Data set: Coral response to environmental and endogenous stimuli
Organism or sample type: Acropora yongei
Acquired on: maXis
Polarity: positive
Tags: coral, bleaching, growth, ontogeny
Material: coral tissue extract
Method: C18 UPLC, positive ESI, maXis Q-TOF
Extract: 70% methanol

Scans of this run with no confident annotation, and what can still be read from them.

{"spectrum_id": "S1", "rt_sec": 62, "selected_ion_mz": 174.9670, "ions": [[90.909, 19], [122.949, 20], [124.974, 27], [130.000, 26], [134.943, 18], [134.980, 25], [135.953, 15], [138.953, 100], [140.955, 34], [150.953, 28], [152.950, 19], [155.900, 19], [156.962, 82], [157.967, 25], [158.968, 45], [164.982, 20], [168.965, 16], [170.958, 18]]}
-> Reads as inorganic or metal-containing ion.

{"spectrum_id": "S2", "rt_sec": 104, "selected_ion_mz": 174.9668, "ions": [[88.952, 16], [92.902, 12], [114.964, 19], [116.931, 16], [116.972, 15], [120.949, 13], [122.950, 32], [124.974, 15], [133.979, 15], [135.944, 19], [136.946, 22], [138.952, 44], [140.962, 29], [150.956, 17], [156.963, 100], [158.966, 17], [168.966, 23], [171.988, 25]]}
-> Reads as inorganic or metal-containing ion. A better scan would help confirm this.

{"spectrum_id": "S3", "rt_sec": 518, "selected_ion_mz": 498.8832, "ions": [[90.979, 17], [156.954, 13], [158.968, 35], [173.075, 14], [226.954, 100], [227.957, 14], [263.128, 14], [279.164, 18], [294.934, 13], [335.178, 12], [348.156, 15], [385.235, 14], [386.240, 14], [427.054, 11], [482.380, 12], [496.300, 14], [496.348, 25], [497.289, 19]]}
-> Reads as inorganic or metal-containing ion. A better scan would help confirm this.
